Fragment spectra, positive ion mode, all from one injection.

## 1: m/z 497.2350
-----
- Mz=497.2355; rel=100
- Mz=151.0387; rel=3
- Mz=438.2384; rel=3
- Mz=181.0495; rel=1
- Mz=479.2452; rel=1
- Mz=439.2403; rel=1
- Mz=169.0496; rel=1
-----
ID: [M+K]+ of C20H42O11, probably decaethylene glycol, OCCOCCOCCOCCOCCOCCOCCOCCOCCOCCO. This ion alone may not settle the call. Retention 3.0 min.
Peaks:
- m/z 151.0387 C8H7O3+
- m/z 169.0496 C8H9O4+
- m/z 181.0495 C9H9O4+
- m/z 497.2355 precursor

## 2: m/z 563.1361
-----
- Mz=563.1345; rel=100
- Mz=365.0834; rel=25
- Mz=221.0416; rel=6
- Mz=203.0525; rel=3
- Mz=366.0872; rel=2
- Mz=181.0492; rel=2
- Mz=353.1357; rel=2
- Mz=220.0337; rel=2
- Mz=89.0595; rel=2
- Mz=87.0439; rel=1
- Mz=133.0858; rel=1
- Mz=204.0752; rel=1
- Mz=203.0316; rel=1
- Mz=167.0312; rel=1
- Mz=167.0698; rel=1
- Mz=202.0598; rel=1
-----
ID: [M+Na]+ of C24H28O14; a weak lead is COc1cc(C(=O)OCC2OC(Oc3c(OC)cc(C(=O)O)cc3OC)C(O)C(O)C2O)cc(OC)c1O or something close to it. Retention 3.1 min.
Candidates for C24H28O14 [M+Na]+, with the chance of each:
- COc1cc(C(=O)OCC2OC(Oc3c(OC)cc(C(=O)O)cc3OC)C(O)C(O)C2O)cc(OC)c1O, p=38%
- COc1cc(C(=O)OCC2OC(OC(=O)c3cc(OC)c(O)c(OC)c3)C(O)C(O)C2O)cc(OC)c1O, p=21%
- something else, p=41%
Peaks:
- m/z 87.0439 C4H7O2+
- m/z 89.0595 C4H9O2+
- m/z 133.0858 C6H13O3+
- m/z 181.0492 C9H9O4+
- m/z 203.0316 C9H8NaO4+
- m/z 203.0525 C6H12NaO6+
- m/z 221.0416 C9H10NaO5+
- m/z 353.1357 C19H22NaO5+
- m/z 365.0834 C15H18NaO9+
- m/z 563.1345 precursor

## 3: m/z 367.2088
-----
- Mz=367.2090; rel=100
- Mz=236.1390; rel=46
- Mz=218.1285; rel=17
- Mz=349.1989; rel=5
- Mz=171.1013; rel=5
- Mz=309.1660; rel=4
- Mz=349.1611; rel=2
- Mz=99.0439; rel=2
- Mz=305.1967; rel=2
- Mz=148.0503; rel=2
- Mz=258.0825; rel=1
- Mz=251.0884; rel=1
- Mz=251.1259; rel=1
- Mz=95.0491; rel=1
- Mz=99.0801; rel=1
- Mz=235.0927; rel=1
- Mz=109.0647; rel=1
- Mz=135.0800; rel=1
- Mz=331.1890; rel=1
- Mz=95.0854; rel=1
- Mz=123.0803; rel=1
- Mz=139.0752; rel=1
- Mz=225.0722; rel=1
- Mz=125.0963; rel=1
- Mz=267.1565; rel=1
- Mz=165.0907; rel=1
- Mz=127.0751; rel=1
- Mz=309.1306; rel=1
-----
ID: [M+Na]+ of C18H32O6; a weak lead is delta14-9-PhytoF, CCC(O)C=CC(O)C1CC(O)C(CCCCCCCC(=O)O)O1 or something close to it. Retention 3.2 min.
Candidates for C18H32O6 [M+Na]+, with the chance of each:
- delta14-9-PhytoF, CCC(O)C=CC(O)C1CC(O)C(CCCCCCCC(=O)O)O1, p=14%
- delta10-13-PhytoF, CCC1OC(C(O)C=CC(O)CCCCCCCC(=O)O)CC1O, p=6%
- delta14-10-PhytoF, CCC(O)C=CC1OC(C(O)CCCCCCCC(=O)O)CC1O, p=6%
- FA 18:2+4O, CCC(O)C1CC(O)C(C=CC(O)CCCCCCCC(=O)O)O1, p=6%
- CCC(O)C1CC(O)C(CC=CCC(O)CCCCCC(=O)O)O1, p=5%
- something else, p=63%
Peaks:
- m/z 99.0439 C5H7O2+
- m/z 171.1013 C9H15O3+
- m/z 309.1660 C15H26NaO5+
- m/z 349.1989 C18H30NaO5+
- m/z 367.2090 precursor

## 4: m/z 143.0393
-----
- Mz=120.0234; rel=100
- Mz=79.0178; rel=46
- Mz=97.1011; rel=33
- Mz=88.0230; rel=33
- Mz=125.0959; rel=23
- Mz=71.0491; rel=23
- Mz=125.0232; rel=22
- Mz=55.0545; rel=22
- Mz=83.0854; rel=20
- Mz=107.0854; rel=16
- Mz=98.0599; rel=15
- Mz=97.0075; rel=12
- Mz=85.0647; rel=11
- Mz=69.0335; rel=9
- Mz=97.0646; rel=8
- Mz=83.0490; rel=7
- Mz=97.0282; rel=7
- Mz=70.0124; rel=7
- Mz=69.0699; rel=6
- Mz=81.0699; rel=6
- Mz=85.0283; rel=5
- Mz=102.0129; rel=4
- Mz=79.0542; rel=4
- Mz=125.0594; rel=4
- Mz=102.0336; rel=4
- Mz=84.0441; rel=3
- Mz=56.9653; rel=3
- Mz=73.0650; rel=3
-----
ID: By mass alone: 98.0599 C5H8NO+, 97.0646 C6H9O+, 83.0490 C5H7O+, 81.0699 C6H9+, 71.0491 C4H7O+, 69.0699 C5H9+, 69.0335 C4H5O+, 55.0545 C4H7+. Retention 2.9 min.

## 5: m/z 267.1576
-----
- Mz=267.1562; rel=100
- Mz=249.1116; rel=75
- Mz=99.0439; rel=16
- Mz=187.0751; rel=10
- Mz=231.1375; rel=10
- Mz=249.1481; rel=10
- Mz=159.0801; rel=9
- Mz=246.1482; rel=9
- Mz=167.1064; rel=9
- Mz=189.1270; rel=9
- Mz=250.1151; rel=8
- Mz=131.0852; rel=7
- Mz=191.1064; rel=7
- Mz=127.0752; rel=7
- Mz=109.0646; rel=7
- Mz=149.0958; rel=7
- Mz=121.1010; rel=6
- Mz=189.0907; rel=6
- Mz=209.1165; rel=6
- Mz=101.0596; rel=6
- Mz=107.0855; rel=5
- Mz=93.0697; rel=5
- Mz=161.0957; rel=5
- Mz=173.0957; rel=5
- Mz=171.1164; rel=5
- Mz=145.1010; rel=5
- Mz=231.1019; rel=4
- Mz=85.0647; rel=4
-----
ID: Mass differences fit H2O to 249.1481, 2 H2O to 231.1375. By mass alone: 149.0958 C10H13O+, 145.1010 C11H13+, 131.0852 C10H11+, 127.0752 C7H11O2+, 121.1010 C9H13+, 109.0646 C7H9O+, 107.0855 C8H11+, 101.0596 C5H9O2+, 99.0439 C5H7O2+, 93.0697 C7H9+, 85.0647 C5H9O+. Retention 3.1 min.

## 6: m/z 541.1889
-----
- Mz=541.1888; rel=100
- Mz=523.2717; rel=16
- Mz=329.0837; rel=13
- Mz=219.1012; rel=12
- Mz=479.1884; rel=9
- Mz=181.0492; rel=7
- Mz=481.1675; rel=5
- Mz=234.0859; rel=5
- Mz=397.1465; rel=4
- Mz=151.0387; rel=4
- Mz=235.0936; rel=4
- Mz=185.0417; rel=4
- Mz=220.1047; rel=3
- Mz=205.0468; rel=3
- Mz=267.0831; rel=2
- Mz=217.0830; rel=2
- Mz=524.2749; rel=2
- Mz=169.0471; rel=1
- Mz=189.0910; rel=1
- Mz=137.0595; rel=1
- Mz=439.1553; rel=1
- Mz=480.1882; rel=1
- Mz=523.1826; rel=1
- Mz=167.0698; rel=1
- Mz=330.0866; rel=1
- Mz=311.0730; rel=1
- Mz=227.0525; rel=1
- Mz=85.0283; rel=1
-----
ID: C23H34NaO13+; most likely C23H34O13 as [M+Na]+. No structure assigned. Retention 3.0 min.
Peaks:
- m/z 85.0283 C4H5O2+
- m/z 137.0595 C8H9O2+
- m/z 151.0387 C8H7O3+
- m/z 167.0698 C9H11O3+
- m/z 169.0471 C6H10NaO4+
- m/z 181.0492 C9H9O4+
- m/z 185.0417 C6H10NaO5+
- m/z 189.0910 C12H13O2+
- m/z 205.0468 C9H10NaO4+
- m/z 217.0830 C11H14NaO3+
- m/z 219.1012 C13H15O3+
- m/z 227.0525 C8H12NaO6+
- m/z 234.0859 C11H15NaO4+•
- m/z 235.0936 C11H16NaO4+
- m/z 267.0831 C11H16NaO6+
- m/z 311.0730 C12H16NaO8+
- m/z 329.0837 C12H18NaO9+
- m/z 397.1465 C17H26NaO9+
- m/z 479.1884 C22H32NaO10+
- m/z 481.1675 C21H30NaO11+
- m/z 541.1888 precursor

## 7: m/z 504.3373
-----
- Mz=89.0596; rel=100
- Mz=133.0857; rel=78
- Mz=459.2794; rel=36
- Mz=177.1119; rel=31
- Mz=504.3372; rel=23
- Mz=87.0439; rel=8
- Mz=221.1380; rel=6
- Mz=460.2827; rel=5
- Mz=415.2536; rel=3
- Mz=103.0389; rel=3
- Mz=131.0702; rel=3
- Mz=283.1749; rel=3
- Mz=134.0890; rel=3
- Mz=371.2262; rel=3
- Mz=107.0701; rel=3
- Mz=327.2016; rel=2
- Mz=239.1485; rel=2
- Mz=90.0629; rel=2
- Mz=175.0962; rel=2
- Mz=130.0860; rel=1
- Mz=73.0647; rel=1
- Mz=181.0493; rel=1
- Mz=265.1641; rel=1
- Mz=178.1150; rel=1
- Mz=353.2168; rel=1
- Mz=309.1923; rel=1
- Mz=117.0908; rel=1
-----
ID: [M+NH4]+ of C22H46O11; best candidate, uncertain: CCOCCOCCOCCOCCOCCOCCOCCOCCOCCOCCO. Class: Organooxygen compounds. Retention 3.0 min.
Candidates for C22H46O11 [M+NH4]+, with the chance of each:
- CCOCCOCCOCCOCCOCCOCCOCCOCCOCCOCCO, p=64%
- OCCOCCOCCOCCOCCCCOCCOCCOCCOCCOCCO, p=3%
- something else, p=33%
Peaks:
- m/z 87.0439 C4H7O2+
- m/z 89.0596 C4H9O2+
- m/z 133.0857 C6H13O3+
- m/z 177.1119 C8H17O4+
- m/z 221.1380 C10H21O5+
- m/z 459.2794 C20H43O11+
- m/z 504.3372 precursor

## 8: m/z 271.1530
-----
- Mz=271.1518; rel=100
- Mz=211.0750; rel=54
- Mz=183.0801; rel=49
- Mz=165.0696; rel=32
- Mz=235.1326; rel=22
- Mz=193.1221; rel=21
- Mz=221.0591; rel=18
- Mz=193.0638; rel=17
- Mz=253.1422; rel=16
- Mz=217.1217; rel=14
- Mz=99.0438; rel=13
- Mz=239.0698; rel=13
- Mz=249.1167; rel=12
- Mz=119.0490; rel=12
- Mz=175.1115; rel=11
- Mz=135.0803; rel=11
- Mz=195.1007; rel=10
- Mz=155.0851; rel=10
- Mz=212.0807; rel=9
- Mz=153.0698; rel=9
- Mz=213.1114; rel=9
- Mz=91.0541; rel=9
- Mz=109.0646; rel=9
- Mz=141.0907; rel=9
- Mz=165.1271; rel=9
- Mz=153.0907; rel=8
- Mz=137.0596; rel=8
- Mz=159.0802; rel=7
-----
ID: Mass differences fit H2O to 253.1422, 2 H2O to 235.1326, 3 H2O to 217.1217. By mass alone: 165.1271 C11H17O+, 155.0851 C12H11+, 141.0907 C8H13O2+, 137.0596 C8H9O2+, 135.0803 C9H11O+, 109.0646 C7H9O+, 99.0438 C5H7O2+, 91.0541 C7H7+. Often a marker: 91.0541 (benzyl or tropylium); isomers are possible. Retention 3.1 min.

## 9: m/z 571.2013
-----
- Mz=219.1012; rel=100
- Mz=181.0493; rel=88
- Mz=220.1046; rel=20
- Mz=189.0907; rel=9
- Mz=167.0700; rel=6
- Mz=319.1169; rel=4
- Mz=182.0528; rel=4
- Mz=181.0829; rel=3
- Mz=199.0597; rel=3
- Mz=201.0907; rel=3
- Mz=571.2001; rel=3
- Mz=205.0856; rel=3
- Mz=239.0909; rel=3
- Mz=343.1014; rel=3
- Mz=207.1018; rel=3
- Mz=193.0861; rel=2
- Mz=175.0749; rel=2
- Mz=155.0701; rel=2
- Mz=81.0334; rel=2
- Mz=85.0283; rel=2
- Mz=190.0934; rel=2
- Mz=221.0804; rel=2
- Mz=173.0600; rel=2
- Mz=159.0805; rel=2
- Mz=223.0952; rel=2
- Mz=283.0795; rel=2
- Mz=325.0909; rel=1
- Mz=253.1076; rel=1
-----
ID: C26H35O14+; most likely C26H34O14 as [M+H]+. No structure assigned. Retention 3.0 min.
Peaks:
- m/z 167.0700 C9H11O3+
- m/z 181.0493 C9H9O4+
- m/z 189.0907 C12H13O2+
- m/z 219.1012 C13H15O3+
- m/z 319.1169 C17H19O6+
- m/z 571.2001 precursor

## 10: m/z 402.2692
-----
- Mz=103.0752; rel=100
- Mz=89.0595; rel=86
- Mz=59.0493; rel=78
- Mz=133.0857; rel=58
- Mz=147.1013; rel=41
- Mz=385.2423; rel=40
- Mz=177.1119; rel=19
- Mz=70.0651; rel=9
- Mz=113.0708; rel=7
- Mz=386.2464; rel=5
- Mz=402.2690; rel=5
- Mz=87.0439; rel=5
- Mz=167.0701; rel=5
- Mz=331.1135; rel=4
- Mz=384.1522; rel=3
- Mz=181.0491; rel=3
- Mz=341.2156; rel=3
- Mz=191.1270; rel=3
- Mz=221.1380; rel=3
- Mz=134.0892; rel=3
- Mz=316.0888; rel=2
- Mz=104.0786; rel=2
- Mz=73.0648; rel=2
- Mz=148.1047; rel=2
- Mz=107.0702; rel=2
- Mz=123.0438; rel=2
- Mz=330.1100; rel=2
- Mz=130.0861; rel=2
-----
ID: [M+NH4]+ of C17H36O9; best candidate, uncertain: COCCOCCOCCOCCOCCOCCOCCOCCO. Retention 3.1 min.
Candidates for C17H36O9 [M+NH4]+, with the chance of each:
- COCCOCCOCCOCCOCCOCCOCCOCCO, p=69%
- something else, p=31%
Peaks:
- m/z 59.0493 C3H7O+
- m/z 87.0439 C4H7O2+
- m/z 89.0595 C4H9O2+
- m/z 103.0752 C5H11O2+
- m/z 133.0857 C6H13O3+
- m/z 147.1013 C7H15O3+
- m/z 167.0701 C9H11O3+
- m/z 177.1119 C8H17O4+
- m/z 385.2423 C17H37O9+
- m/z 402.2690 precursor

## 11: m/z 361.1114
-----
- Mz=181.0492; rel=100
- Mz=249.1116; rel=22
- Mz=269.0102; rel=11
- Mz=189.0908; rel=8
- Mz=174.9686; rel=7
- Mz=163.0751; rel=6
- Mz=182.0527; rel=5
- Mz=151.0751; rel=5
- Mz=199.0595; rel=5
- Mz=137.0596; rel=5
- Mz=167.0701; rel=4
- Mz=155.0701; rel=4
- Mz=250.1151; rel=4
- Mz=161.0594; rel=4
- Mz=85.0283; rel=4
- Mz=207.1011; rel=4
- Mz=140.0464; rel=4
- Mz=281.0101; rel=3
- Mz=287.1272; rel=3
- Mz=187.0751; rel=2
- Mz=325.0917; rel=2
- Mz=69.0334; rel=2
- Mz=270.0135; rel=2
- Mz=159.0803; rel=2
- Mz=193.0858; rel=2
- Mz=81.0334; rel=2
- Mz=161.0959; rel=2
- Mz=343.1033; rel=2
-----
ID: [M+H]+ of C15H20O10; a weak lead is COc1cc(C(=O)OCC2OC(O)C(O)C(O)C2O)cc(OC)c1O or something close to it. Retention 3.0 min.
Candidates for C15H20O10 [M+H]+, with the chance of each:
- COc1cc(C(=O)OCC2OC(O)C(O)C(O)C2O)cc(OC)c1O, p=35%
- something else, p=65%
Peaks:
- m/z 137.0596 C8H9O2+
- m/z 151.0751 C9H11O2+
- m/z 155.0701 C8H11O3+
- m/z 163.0751 C10H11O2+
- m/z 167.0701 C9H11O3+
- m/z 181.0492 C9H9O4+
- m/z 189.0908 C12H13O2+
- m/z 199.0595 C9H11O5+
- m/z 249.1116 C14H17O4+

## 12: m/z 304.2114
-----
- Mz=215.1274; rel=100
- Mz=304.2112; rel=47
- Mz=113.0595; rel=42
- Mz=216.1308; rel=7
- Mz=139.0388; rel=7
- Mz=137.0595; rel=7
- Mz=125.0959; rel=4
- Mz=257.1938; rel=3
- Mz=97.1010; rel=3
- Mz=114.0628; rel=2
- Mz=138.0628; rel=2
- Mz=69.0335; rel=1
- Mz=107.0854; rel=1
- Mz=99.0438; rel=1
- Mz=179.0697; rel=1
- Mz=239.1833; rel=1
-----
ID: C15H30NO5+; most likely C15H26O5 as [M+NH4]+. No structure assigned. This scan alone may not settle the call. Retention 3.0 min.
Peaks:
- m/z 113.0595 C6H9O2+
- m/z 125.0959 C8H13O+
- m/z 137.0595 C8H9O2+
- m/z 139.0388 C7H7O3+
- m/z 215.1274 C11H19O4+
- m/z 304.2112 precursor

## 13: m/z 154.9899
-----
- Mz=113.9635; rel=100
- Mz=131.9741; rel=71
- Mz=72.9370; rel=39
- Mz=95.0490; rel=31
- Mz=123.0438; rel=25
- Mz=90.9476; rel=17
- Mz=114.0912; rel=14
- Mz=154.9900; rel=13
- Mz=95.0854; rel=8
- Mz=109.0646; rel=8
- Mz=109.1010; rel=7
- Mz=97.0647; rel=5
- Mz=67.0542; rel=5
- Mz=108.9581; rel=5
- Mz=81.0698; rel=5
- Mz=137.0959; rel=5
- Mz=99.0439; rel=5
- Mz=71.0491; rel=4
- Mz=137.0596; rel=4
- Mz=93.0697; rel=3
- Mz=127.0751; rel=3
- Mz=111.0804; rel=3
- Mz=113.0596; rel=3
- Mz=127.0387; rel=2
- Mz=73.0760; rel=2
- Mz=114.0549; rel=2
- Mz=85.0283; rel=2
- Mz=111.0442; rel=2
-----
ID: Probably not a sample metabolite as such: iron adduct ion, FeC4H7N2O+. Retention 2.9 min.

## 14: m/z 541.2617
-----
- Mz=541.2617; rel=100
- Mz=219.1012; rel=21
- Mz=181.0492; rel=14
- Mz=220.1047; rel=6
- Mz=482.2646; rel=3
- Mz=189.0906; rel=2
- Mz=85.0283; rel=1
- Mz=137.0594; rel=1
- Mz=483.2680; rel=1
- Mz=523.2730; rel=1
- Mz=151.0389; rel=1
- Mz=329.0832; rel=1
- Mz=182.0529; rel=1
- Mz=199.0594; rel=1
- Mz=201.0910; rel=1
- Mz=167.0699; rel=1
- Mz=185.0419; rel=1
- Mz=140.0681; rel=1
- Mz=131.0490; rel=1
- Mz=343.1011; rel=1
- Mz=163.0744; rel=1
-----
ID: [M+K]+ of C22H46O12, probably undecaethylene glycol, OCCOCCOCCOCCOCCOCCOCCOCCOCCOCCOCCO. This ion alone may not settle the call. Retention 3.1 min.
Peaks:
- m/z 85.0283 C4H5O2+
- m/z 137.0594 C8H9O2+
- m/z 151.0389 C8H7O3+
- m/z 181.0492 C9H9O4+
- m/z 189.0906 C12H13O2+
- m/z 219.1012 C13H15O3+
- m/z 541.2617 precursor

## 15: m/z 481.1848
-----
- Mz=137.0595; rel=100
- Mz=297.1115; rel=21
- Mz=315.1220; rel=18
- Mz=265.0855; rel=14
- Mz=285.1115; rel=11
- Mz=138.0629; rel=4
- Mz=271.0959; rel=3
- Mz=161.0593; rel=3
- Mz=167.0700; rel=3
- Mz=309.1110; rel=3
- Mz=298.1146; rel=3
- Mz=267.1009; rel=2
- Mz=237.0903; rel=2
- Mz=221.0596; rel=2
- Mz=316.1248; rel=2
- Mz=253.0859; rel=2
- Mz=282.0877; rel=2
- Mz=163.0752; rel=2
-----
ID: Ion formula probably C27H29O8+. Retention 2.9 min.
Peaks:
- m/z 137.0595 C8H9O2+
- m/z 265.0855 C17H13O3+
- m/z 285.1115 C17H17O4+
- m/z 297.1115 C18H17O4+
- m/z 315.1220 C18H19O5+

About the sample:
Source given for the study: built environment
MS platform: Q Exactive
Setting: office building
Surface location: couch_Rarmrest
Method: C18 positive ESI Q Exactive Plus
Extract: 50% ethanol
Material: wood surface swab
Data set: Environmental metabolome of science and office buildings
